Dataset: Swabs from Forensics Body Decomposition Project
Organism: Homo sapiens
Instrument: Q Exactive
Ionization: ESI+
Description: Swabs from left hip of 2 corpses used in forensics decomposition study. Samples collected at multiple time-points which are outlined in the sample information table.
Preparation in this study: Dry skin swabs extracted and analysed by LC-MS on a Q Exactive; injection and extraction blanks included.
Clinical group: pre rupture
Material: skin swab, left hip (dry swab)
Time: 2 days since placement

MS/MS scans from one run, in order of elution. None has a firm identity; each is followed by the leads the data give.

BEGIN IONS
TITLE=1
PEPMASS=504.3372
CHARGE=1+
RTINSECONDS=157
89.060 100 C4H9O2+
87.045 73 C4H7O2+
133.086 68
131.070 21 C6H11O3+
177.112 20
175.096 16 C8H15O4+
134.089 6
90.063 6
219.123 6 C10H19O5+
103.076 5 C5H11O2+
415.253 5 C18H39O10+ (loss of C4H11NO)
88.048 4
115.076 3
221.138 3
487.310 3
117.091 3
113.060 3
178.115 2
427.253 2
107.071 2
283.175 2
447.346 2
END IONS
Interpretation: [M+NH4]+ of C22H46O11; best candidate, uncertain: CCOCCOCCOCCOCCOCCOCCOCCOCCOCCOCCO. Likely class: Organooxygen compounds. (p = 0.61).
Ranked candidates for C22H46O11 [M+NH4]+: CCOCCOCCOCCOCCOCCOCCOCCOCCOCCOCCO, p=0.61 | OCCOCCOCCOCCOCCCCOCCOCCOCCOCCOCCO, p=0.03 | something else, p=0.36

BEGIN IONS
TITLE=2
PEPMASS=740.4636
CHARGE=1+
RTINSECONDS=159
89.060 100 C4H9O2+ (piece *CCOCCO)
133.086 66
177.112 19
87.045 18 C4H7O2+
131.070 6 C6H11O3+
90.063 5
134.089 4
175.096 3
221.138 3
723.437 2
117.091 2
END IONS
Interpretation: Likely HO-PEG16-OH, OCCOCCOCCOCCOCCOCCOCCOCCOCCOCCOCCOCCOCCOCCOCCOCCO (C32H66O17, [M+NH4]+). Likely class: Organooxygen compounds. (p = 0.84).
Ranked candidates for C32H66O17 [M+NH4]+: HO-PEG16-OH, OCCOCCOCCOCCOCCOCCOCCOCCOCCOCCOCCOCCOCCOCCOCCOCCO, p=0.84 | something else, p=0.16

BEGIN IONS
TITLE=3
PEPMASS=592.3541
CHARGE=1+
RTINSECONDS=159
89.060 100 C4H9O2+
133.086 73
177.112 23
205.107 17 C9H17O5+
87.045 12 C4H7O2+
117.055 6 C5H9O3+
134.089 6
547.332 5 C24H51O13+ (loss of CH3NO)
90.063 5
131.070 5 C6H11O3+
575.327 4 C25H51O14+ (loss of NH3)
221.138 4 C10H21O5+
161.081 4 C7H13O4+
249.133 3
175.096 3
117.091 3
592.356 3 C25H54NO14+ (precursor)
178.115 2
206.110 2
END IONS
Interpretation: C25H54NO14+; most likely C25H50O14 as [M+NH4]+. No structure assigned. (p = 0.85).
Ranked candidates for C25H50O14 [M+NH4]+: O=C(O)CCOCCOCCOCCOCCOCCOCCOCCOCCOCCOCCOCCO, p=0.13 | O=COCCOCCOCCOCCOCCOCCOCCOCCOCCOCCOCCOCCO (in silico), p=0.12 | COC(=O)COCCOCCOCCOCCOCCOCCOCCOCCOCCOCCOCCO, p=0.09 | something else, p=0.66

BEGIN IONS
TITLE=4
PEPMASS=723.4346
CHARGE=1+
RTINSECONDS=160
89.060 100 C4H9O2+ (piece *CCOCCO)
133.086 59
87.045 24 C4H7O2+
81.034 21 C5H5O+
103.039 16 C4H7O3+
79.055 14 C6H7+
177.112 14
83.050 12 C5H7O+
95.049 10 C6H7O+
105.070 10 C8H9+
131.086 10 C10H11+
91.055 9 C7H7+
93.070 8 C7H9+
81.070 7 C6H9+
95.086 6 C7H11+
107.049 6 C7H7O+
97.065 6 C6H9O+
131.070 6 C6H11O3+
117.070 5 C9H9+
119.086 5 C9H11+
123.080 5 C8H11O+
149.096 4 C10H13O+
90.063 4
134.089 4
129.070 4 C10H9+
109.065 4 C7H9O+
125.060 4 C7H9O2+
107.086 4 C8H11+
END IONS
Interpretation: Likely HO-PEG16-OH, OCCOCCOCCOCCOCCOCCOCCOCCOCCOCCOCCOCCOCCOCCOCCOCCO (C32H66O17, [M+H]+). A better scan would help confirm this. (p = 0.83).
Ranked candidates for C32H66O17 [M+H]+: HO-PEG16-OH, OCCOCCOCCOCCOCCOCCOCCOCCOCCOCCOCCOCCOCCOCCOCCOCCO, p=0.83 | something else, p=0.17

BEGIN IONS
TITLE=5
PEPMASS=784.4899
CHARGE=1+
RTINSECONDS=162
89.060 100 C4H9O2+ (piece *CCOCCO)
133.086 67
87.045 21 C4H7O2+
177.112 19
131.070 6 C6H11O3+
90.063 5
134.089 4
175.096 4 C8H15O4+
221.138 3
81.034 3
117.091 2
767.463 2
END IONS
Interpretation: Likely HO-PEG17-OH, OCCOCCOCCOCCOCCOCCOCCOCCOCCOCCOCCOCCOCCOCCOCCOCCOCCO (C34H70O18, [M+NH4]+). (p = 0.87).
Ranked candidates for C34H70O18 [M+NH4]+: HO-PEG17-OH, OCCOCCOCCOCCOCCOCCOCCOCCOCCOCCOCCOCCOCCOCCOCCOCCOCCO, p=0.87 | something else, p=0.13

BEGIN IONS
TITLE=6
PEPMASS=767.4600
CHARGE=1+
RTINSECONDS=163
89.060 100 C4H9O2+
133.086 60
81.034 37 C5H5O+
87.045 25 C4H7O2+
79.055 23 C6H7+
103.039 20 C4H7O3+
83.050 19 C5H7O+
95.050 18 C6H7O+
131.085 17 C10H11+
105.070 14 C8H9+
177.112 14
91.055 13 C7H7+
93.070 13 C7H9+
81.070 13 C6H9+
95.086 11 C7H11+
107.049 11 C7H7O+
119.086 9 C9H11+
133.101 8
97.065 8 C6H9O+
117.070 8 C9H9+
123.081 8 C8H11O+
107.086 7 C8H11+
125.060 7 C7H9O2+
109.065 7 C7H9O+
149.096 7 C10H13O+
129.070 6 C10H9+
121.065 6 C8H9O+
133.065 6 C9H9O+
END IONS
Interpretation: Best ion formula, uncertain: C34H71O18+. Another ion of the same compound would help confirm this. (p = 0.55)

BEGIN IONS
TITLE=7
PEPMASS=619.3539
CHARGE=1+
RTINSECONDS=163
89.060 100 C4H9O2+
133.086 58
87.045 26 C4H7O2+
81.034 22 C5H5O+
83.050 16 C5H7O+
79.055 16 C6H7+
177.112 15
95.050 11 C6H7O+
103.039 10 C4H7O3+
131.085 10 C10H11+
105.070 9 C8H9+
91.055 9 C7H7+
81.070 9 C6H9+
93.070 8 C7H9+
205.106 8 C9H17O5+
95.086 7 C7H11+
97.065 6 C6H9O+
117.055 6 C5H9O3+
107.049 6 C7H7O+
131.070 5 C6H11O3+
117.070 5 C9H9+
119.086 5 C9H11+
107.086 5 C8H11+
447.345 5
134.089 5
123.081 5 C8H11O+
90.063 5
129.070 4 C10H9+
END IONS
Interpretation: C27H55O15+; most likely C27H54O15 as [M+H]+. No structure assigned. (p = 0.77).
Ranked candidates for C27H54O15 [M+H]+: COC(=O)COCCOCCOCCOCCOCCOCCOCCOCCOCCOCCOCCOCCO, p=0.12 | something else, p=0.88

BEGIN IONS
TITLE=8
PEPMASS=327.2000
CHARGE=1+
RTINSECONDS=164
89.060 100 C4H9O2+ (piece *CCOCCO)
109.101 78 C8H13+
133.086 57
177.112 11
196.085 10
218.098 9
174.072 8
251.095 8
327.202 7 C14H31O8+ (precursor)
87.045 6 C4H7O2+
110.105 6
107.086 5 C8H11+
240.111 5
90.063 5
134.089 5
152.059 4
209.084 3
191.073 3
262.125 3
241.101 3
107.071 3
139.051 2
283.175 2
161.065 2
81.070 2
END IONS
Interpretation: Likely heptaethylene glycol, OCCOCCOCCOCCOCCOCCOCCO (C14H30O8, [M+H]+). (p = 0.78).
Ranked candidates for C14H30O8 [M+H]+: heptaethylene glycol, OCCOCCOCCOCCOCCOCCOCCO, p=0.78 | something else, p=0.22

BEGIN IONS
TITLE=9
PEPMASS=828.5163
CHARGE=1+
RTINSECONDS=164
89.060 100 C4H9O2+ (piece *CCOCCO)
133.086 64
87.045 23 C4H7O2+
177.112 18
131.070 7 C6H11O3+
90.063 5
175.097 4 C8H15O4+
134.089 4
81.034 3
221.138 3
117.091 2
END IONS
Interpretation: Likely OCCOCCOCCOCCOCCOCCOCCOCCOCCOCCOCCOCCOCCOCCOCCOCCOCCOCCO (C36H74O19, [M+NH4]+). Likely class: Organooxygen compounds. (p = 0.70).
Ranked candidates for C36H74O19 [M+NH4]+: OCCOCCOCCOCCOCCOCCOCCOCCOCCOCCOCCOCCOCCOCCOCCOCCOCCOCCO, p=0.70 | something else, p=0.30

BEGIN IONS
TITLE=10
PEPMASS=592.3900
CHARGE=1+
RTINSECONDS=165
89.060 100 C4H9O2+
87.045 65 C4H7O2+
133.086 65
177.112 18
131.070 15 C6H11O3+
175.096 10 C8H15O4+
134.089 5
90.063 5
115.076 5 C6H11O2+
113.060 4 C6H9O2+
81.034 4 C5H5O+
219.122 4
79.055 3
103.076 3
95.050 3
117.091 3
83.050 3
88.048 3
221.138 3
107.071 3
447.346 3
503.306 2
131.085 2
178.116 2
105.070 2
91.055 2
END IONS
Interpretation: C26H58NO13+; most likely C26H54O13 as [M+NH4]+. No structure assigned. (p = 0.74).
Ranked candidates for C26H54O13 [M+NH4]+: CCOCCOCCOCCOCCOCCOCCOCCOCCOCCOCCOCCOCCO, p=0.30 | OCCOCCOCCOCCOCCOCCCCOCCOCCOCCOCCOCCOCCO, p=0.05 | something else, p=0.65

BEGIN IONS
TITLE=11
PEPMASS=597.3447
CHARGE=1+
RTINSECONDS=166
81.034 100 C5H5O+
89.060 98 C4H9O2+
79.055 86 C6H7+
83.050 78 C5H7O+
133.086 53
507.277 52 C22H44NaO11+ (loss of C4H10O2)
131.086 49 C10H11+
91.055 49 C7H7+
95.050 48 C6H7O+
81.070 48 C6H9+
105.070 47 C8H9+
93.070 43 C7H9+
523.271 36 C22H44NaO12+ (loss of C4H10O)
97.065 35 C6H9O+
95.086 34 C7H11+
87.045 34 C4H7O2+
107.049 29 C7H7O+
537.289 29 C23H46NaO12+ (loss of C3H8O)
117.070 27 C9H9+
119.086 25 C9H11+
149.096 24 C10H13O+
123.081 23 C8H11O+
129.070 21 C10H9+
107.086 21 C8H11+
193.049 20 C10H9O4+
508.281 19
145.101 19 C11H13+
133.101 19
END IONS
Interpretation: Best ion formula, uncertain: C26H54NaO13+. Another ion of the same compound would help confirm this. (p = 0.74)

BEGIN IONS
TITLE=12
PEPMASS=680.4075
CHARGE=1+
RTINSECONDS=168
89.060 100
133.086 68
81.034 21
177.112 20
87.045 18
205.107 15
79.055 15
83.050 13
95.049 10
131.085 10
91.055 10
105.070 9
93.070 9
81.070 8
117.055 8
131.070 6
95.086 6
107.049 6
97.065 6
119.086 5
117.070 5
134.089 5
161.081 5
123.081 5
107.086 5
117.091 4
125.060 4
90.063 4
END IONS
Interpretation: Small ions: 131.085 C10H11+, 119.086 C9H11+, 117.070 C9H9+, 117.055 C5H9O3+, 105.070 C8H9+, 95.086 C7H11+, 93.070 C7H9+, 91.055 C7H7+, 89.060 C4H9O2+, 87.045 C4H7O2+, 81.070 C6H9+, 79.055 C6H7+. Often a marker: 89.060 (polyethylene glycol unit); isomers are possible. Formula: undetermined. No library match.

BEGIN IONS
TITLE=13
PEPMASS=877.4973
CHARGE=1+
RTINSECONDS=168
877.497 100 C38H78NaO20+ (precursor)
81.034 10 C5H5O+
79.055 5 C6H7+
95.050 4 C6H7O+
131.086 4 C10H11+
105.070 4 C8H9+
83.050 4 C5H7O+
91.055 4 C7H7+
81.070 3 C6H9+
93.070 3 C7H9+
119.086 2 C9H11+
107.049 2 C7H7O+
123.081 2 C8H11O+
117.070 2 C9H9+
95.086 2 C7H11+
133.101 2
97.065 2 C6H9O+
157.103 2
149.096 2 C10H13O+
125.060 2 C7H9O2+
129.070 2 C10H9+
107.086 2 C8H11+
121.103 2
109.065 2 C7H9O+
145.101 2 C11H13+
133.065 2 C9H9O+
135.080 1 C9H11O+
177.091 1 C11H13O2+
END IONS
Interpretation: [M+Na]+ of C38H78O20; best candidate, uncertain: OCCOCCOCCOCCOCCOCCOCCOCCOCCOCCOCCOCCOCCOCCOCCOCCOCCOCCOCCO. Another ion of the same compound would help confirm this. (p = 0.67)

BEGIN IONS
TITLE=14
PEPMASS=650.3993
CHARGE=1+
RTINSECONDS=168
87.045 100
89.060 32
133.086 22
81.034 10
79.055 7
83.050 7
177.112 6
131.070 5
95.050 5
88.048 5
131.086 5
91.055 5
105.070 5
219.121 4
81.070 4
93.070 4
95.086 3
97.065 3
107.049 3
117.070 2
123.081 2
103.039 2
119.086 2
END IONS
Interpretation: Small ions: 89.060 C4H9O2+, 87.045 C4H7O2+, 79.055 C6H7+. Often a marker: 89.060 (polyethylene glycol unit); isomers are possible. Formula: undetermined. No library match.

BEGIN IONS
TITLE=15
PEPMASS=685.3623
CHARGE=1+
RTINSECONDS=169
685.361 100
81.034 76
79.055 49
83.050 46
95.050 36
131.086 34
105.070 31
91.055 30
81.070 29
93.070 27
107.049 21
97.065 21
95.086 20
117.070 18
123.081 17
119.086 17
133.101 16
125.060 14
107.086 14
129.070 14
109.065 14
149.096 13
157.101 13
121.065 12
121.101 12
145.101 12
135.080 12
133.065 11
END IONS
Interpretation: Small ions: 157.101 C12H13+, 145.101 C11H13+, 131.086 C10H11+, 129.070 C10H9+, 121.101 C9H13+, 119.086 C9H11+, 117.070 C9H9+, 107.086 C8H11+, 105.070 C8H9+, 95.086 C7H11+, 93.070 C7H9+, 91.055 C7H7+, 81.070 C6H9+, 79.055 C6H7+. Often a marker: 91.055 (benzyl or tropylium); isomers are possible. Tentative formulas, best first: C31H57O16+, score 0.37. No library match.

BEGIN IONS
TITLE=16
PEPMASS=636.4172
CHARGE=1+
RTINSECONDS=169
89.060 100 C4H9O2+
133.086 64
87.045 63 C4H7O2+
81.034 20 C5H5O+
177.112 18
131.070 15 C6H11O3+
79.055 14 C6H7+
83.050 14 C5H7O+
91.055 10 C7H7+
95.050 10 C6H7O+
105.070 9 C8H9+
131.086 9 C10H11+
175.096 9 C8H15O4+
81.070 9 C6H9+
93.070 7 C7H9+
113.060 6 C6H9O2+
95.086 6 C7H11+
115.076 6 C6H11O2+
90.063 5
97.065 5 C6H9O+
107.049 5 C7H7O+
117.070 5 C9H9+
134.089 5
123.080 5 C8H11O+
107.086 4 C8H11+
119.086 4 C9H11+
125.060 4 C7H9O2+
447.346 4
END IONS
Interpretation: C28H62NO14+; most likely C28H58O14 as [M+NH4]+. No structure assigned. (p = 0.79).
Ranked candidates for C28H58O14 [M+NH4]+: CCOCCOCCOCCOCCOCCOCCOCCOCCOCCOCCOCCOCCOCCO, p=0.11 | OCCOCCOCCOCCOCCOCCOCCCCOCCOCCOCCOCCOCCOCCO (in silico), p=0.05 | something else, p=0.84

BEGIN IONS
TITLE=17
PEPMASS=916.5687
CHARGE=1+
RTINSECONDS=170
89.060 100 C4H9O2+ (piece *CCOCCO)
133.086 62
87.045 26 C4H7O2+
177.112 18
131.070 7 C6H11O3+
175.096 4 C8H15O4+
90.063 4
134.089 4
81.034 3
117.091 3
221.138 3
END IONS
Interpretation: Likely OCCOCCOCCOCCOCCOCCOCCOCCOCCOCCOCCOCCOCCOCCOCCOCCOCCOCCOCCOCCO (C40H82O21, [M+NH4]+). (p = 0.77).
Ranked candidates for C40H82O21 [M+NH4]+: OCCOCCOCCOCCOCCOCCOCCOCCOCCOCCOCCOCCOCCOCCOCCOCCOCCOCCOCCOCCO, p=0.77 | something else, p=0.23

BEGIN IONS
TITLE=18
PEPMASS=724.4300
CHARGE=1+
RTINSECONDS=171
89.060 100 C4H9O2+
133.086 67
81.034 38 C5H5O+
79.055 25 C6H7+
83.050 22 C5H7O+
177.112 19
87.045 19 C4H7O2+
95.050 17 C6H7O+
131.086 17 C10H11+
91.055 17 C7H7+
105.070 17 C8H9+
205.107 16 C9H17O5+
81.070 14 C6H9+
93.070 13 C7H9+
107.049 10 C7H7O+
95.086 10 C7H11+
97.065 10 C6H9O+
123.081 10 C8H11O+
117.070 9 C9H9+
117.055 8 C5H9O3+
119.086 8 C9H11+
149.096 7 C10H13O+
107.086 7 C8H11+
109.065 7 C7H9O+
125.060 7 C7H9O2+
157.101 6 C12H13+
133.065 6 C9H9O+
129.070 6 C10H9+
END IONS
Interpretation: C31H66NO17+; most likely C31H62O17 as [M+NH4]+. No structure assigned. A better scan would help confirm this. (p = 0.77).
Ranked candidates for C31H62O17 [M+NH4]+: O=C(O)CCOCCOCCOCCOCCOCCOCCOCCOCCOCCOCCOCCOCCOCCOCCO, p=0.22 | COC(=O)COCCOCCOCCOCCOCCOCCOCCOCCOCCOCCOCCOCCOCCOCCO, p=0.14 | something else, p=0.64

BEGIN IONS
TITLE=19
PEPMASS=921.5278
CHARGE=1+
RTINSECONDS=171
921.523 100 C40H82NaO21+ (precursor)
81.034 24 C5H5O+
79.055 14 C6H7+
83.050 13 C5H7O+
131.086 11 C10H11+
95.050 11 C6H7O+
81.070 10 C6H9+
91.055 9 C7H7+
105.070 9 C8H9+
93.070 9 C7H9+
107.049 7 C7H7O+
117.070 6 C9H9+
123.081 6 C8H11O+
95.086 6 C7H11+
119.086 6 C9H11+
133.101 6
97.065 5 C6H9O+
149.096 5 C10H13O+
129.070 5 C10H9+
109.065 5 C7H9O+
125.060 4 C7H9O2+
107.086 4 C8H11+
143.085 4 C11H11+
177.091 4 C11H13O2+
145.101 4 C11H13+
121.103 4
121.066 4
157.101 4 C12H13+
END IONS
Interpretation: [M+Na]+ of C40H82O21; best candidate, uncertain: OCCOCCOCCOCCOCCOCCOCCOCCOCCOCCOCCOCCOCCOCCOCCOCCOCCOCCOCCOCCO. Another ion of the same compound would help confirm this. (p = 0.68)
